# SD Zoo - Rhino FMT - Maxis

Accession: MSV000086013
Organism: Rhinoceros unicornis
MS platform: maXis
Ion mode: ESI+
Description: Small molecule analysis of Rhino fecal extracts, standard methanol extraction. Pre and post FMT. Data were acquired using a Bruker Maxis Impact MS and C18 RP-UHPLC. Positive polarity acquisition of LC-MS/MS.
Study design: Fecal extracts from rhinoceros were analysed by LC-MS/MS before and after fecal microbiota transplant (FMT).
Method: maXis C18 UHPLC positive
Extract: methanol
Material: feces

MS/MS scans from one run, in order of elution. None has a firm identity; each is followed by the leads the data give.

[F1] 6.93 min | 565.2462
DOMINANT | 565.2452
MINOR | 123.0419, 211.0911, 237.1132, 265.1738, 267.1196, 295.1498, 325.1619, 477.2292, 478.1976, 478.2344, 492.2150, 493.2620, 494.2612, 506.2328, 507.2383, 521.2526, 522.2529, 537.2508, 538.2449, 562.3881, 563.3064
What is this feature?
Ion formula probably C33H33N4O5+.

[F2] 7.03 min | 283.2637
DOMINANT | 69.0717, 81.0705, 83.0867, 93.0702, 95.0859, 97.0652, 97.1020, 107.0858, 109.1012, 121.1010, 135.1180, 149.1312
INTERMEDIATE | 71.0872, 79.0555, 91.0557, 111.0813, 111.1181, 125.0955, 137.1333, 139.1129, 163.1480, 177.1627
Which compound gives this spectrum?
Ion C18H35O2+, likely [M+H]+ of C18H34O2; structure open. Likely class: Fatty Acyls.
Fragment ions: 79.0555 = C6H7+ | 81.0705 = C6H9+ | 83.0867 = C6H11+ | 93.0702 = C7H9+ | 95.0859 = C7H11+ | 97.0652 = C6H9O+ | 97.1020 = C7H13+ | 107.0858 = C8H11+ | 109.1012 = C8H13+ | 111.0813 = C7H11O+ | 111.1181 = C8H15+ | 121.1010 = C9H13+ | 125.0955 = C8H13O+ | 135.1180 = C10H15+ | 137.1333 = C10H17+ | 139.1129 = C9H15O+

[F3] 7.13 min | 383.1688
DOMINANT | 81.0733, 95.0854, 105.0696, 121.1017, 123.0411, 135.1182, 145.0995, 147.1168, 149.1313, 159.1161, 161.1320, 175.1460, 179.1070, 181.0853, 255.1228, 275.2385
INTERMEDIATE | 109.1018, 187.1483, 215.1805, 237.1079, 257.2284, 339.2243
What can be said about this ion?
By mass alone: 147.1168 C11H15+, 135.1182 C10H15+, 121.1017 C9H13+, 109.1018 C8H13+, 105.0696 C8H9+, 95.0854 C7H11+. Candidate ion formulas, none certain: C17H28NaO8+ (77% of fragment height).

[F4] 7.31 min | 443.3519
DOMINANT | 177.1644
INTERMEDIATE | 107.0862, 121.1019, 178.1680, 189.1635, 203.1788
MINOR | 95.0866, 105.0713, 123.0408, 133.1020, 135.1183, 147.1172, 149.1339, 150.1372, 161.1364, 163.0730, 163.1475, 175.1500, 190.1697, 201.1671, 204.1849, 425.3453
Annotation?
Ion C29H47O3+, likely [M+H]+ of C29H46O3; structure open. Likely class: Prenol lipids.
Fragment ions: 95.0866 = C7H11+ | 105.0713 = C8H9+ | 107.0862 = C8H11+ | 121.1019 = C9H13+ | 133.1020 = C10H13+ | 135.1183 = C10H15+ | 147.1172 = C11H15+ | 175.1500 = C13H19+ | 177.1644 = C13H21+ | 189.1635 = C14H21+ | 203.1788 = C15H23+ | 425.3453 = C29H45O2+ (loss of H2O)

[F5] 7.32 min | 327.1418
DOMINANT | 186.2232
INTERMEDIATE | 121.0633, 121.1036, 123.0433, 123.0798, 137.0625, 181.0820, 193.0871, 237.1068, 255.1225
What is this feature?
Ion formula probably C14H24NaO7+. This spectrum alone may not be enough to confirm it.

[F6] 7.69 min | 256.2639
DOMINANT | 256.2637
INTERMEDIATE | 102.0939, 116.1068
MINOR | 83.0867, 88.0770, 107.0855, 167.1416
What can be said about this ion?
The ion is C16H34NO+. Likely class: Fatty Acyls.
Fragment ions: 83.0867 = C6H11+ | 88.0770 = C4H10NO+ | 107.0855 = C8H11+ | 116.1068 = C6H14NO+ | 256.2637 = precursor

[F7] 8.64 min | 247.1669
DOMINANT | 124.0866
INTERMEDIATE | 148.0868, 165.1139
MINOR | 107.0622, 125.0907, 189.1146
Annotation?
Ion formula probably C12H19N6+.
Fragment ions: 124.0866 = C6H10N3+ | 148.0868 = C8H10N3+ (loss of C4H9N3) | 165.1139 = C8H13N4+ (loss of C4H6N2)

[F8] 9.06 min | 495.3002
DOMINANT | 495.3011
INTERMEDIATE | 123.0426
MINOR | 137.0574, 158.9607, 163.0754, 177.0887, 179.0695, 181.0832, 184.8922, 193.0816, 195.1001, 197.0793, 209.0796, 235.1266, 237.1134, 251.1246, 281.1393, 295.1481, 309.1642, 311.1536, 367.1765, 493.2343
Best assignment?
Ion formula probably C29H45NaO3P+. Another ion of the same compound would help confirm this.

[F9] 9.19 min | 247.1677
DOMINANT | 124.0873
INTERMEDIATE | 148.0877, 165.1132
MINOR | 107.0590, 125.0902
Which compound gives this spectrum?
Ion formula probably C12H19N6+.
Fragment ions: 124.0873 = C6H10N3+ | 148.0877 = C8H10N3+ (loss of C4H9N3) | 165.1132 = C8H13N4+ (loss of C4H6N2)

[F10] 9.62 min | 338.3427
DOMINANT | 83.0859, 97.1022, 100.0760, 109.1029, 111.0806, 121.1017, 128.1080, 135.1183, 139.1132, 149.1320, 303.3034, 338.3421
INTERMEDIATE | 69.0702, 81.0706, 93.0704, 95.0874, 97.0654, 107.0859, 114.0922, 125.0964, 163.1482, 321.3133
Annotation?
Ion C22H44NO+, likely [M+H]+ of C22H43NO; structure open. Likely class: Fatty Acyls.
Fragment ions: 69.0702 = C5H9+ | 81.0706 = C6H9+ | 83.0859 = C6H11+ | 93.0704 = C7H9+ | 97.0654 = C6H9O+ | 97.1022 = C7H13+ | 100.0760 = C5H10NO+ | 107.0859 = C8H11+ | 111.0806 = C7H11O+ | 114.0922 = C6H12NO+ | 121.1017 = C9H13+ | 125.0964 = C8H13O+ | 128.1080 = C7H14NO+ | 135.1183 = C10H15+ | 139.1132 = C9H15O+ | 149.1320 = C11H17+ | 163.1482 = C12H19+ | 338.3421 = precursor

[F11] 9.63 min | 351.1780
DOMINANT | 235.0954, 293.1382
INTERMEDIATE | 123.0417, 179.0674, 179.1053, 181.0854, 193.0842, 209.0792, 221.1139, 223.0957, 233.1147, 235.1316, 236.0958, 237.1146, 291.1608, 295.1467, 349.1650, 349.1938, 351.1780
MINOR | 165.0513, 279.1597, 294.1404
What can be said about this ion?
Ion C17H28NaO6+, likely [M+Na]+ of C17H28O6; structure open.
Fragment ions: 179.0674 = C8H12NaO3+ | 179.1053 = C9H16NaO2+ | 193.0842 = C9H14NaO3+ | 209.0792 = C9H14NaO4+ | 223.0957 = C10H16NaO4+ | 233.1147 = C12H18NaO3+ | 235.0954 = C11H16NaO4+ | 235.1316 = C12H20NaO3+ | 279.1597 = C16H23O4+ (loss of CH5NaO2) | 291.1608 = C17H23O4+ (loss of H5NaO2) | 351.1780 = precursor

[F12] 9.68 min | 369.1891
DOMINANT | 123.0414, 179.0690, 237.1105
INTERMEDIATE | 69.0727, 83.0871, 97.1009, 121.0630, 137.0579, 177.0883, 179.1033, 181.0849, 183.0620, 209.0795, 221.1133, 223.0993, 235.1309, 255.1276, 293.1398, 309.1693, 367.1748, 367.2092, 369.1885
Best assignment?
Ion formula probably C17H30NaO7+. Another ion of the same compound would help confirm this.
Fragment ions: 97.1009 = C7H13+ | 121.0630 = C6H10NaO+ | 137.0579 = C6H10NaO2+ | 177.0883 = C9H14NaO2+ | 179.0690 = C8H12NaO3+ | 181.0849 = C8H14NaO3+ | 209.0795 = C9H14NaO4+ | 235.1309 = C12H20NaO3+ | 309.1693 = C15H26NaO5+ (loss of C2H4O2) | 369.1885 = precursor

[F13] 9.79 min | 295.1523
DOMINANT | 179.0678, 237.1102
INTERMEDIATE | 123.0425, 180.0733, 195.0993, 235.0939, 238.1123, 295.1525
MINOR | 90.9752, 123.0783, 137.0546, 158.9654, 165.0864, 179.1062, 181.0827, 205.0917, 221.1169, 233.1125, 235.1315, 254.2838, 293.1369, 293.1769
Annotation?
Ion formula probably C14H24NaO5+.
Chance of each structure for C14H24O5 [M+Na]+: 1,2-bis[(4S)-2,2-dimethyl-1,3-dioxolan-4-yl]but-3-en-2-ol, C=CC(O)(CC1COC(C)(C)O1)C1COC(C)(C)O1 (0.16) | other (0.84)
Fragment ions: 123.0783 = C6H12NaO+ | 179.0678 = C8H12NaO3+ | 195.0993 = C9H16NaO3+ | 235.0939 = C11H16NaO4+ (loss of C3H8O) | 235.1315 = C12H20NaO3+ (loss of C2H4O2) | 295.1525 = precursor

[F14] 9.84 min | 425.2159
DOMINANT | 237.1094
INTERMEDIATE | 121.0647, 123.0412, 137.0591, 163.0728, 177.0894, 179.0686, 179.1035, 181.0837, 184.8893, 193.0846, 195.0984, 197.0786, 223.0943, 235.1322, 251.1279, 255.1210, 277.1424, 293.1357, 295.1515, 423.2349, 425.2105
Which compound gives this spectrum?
Ion C20H34NaO8+, likely [M+Na]+ of C20H34O8; structure open.
Fragment ions: 121.0647 = C8H9O+ | 163.0728 = C8H12NaO2+ | 177.0894 = C9H14NaO2+ | 179.0686 = C8H12NaO3+ | 181.0837 = C8H14NaO3+ | 193.0846 = C9H14NaO3+ | 197.0786 = C8H14NaO4+ | 223.0943 = C10H16NaO4+ | 255.1210 = C11H20NaO5+ | 277.1424 = C14H22NaO4+ | 293.1357 = C14H22NaO5+ | 295.1515 = C14H24NaO5+

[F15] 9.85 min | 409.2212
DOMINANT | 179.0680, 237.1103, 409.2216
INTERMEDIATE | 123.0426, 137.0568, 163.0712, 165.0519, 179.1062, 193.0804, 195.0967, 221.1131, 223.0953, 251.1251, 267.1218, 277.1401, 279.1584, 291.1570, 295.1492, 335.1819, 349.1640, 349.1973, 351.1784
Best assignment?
Ion formula probably C20H34NaO7+. A better scan would help confirm this.
Fragment ions: 137.0568 = C6H10NaO2+ | 165.0519 = C7H10NaO3+ | 179.0680 = C8H12NaO3+ | 179.1062 = C11H15O2+ | 223.0953 = C10H16NaO4+ | 251.1251 = C12H20NaO4+ | 267.1218 = C12H20NaO5+ | 291.1570 = C15H24NaO4+ | 335.1819 = C17H28NaO5+ (loss of C3H6O2) | 349.1640 = C17H26NaO6+ (loss of C3H8O) | 351.1784 = C17H28NaO6+ (loss of C3H6O) | 409.2216 = precursor
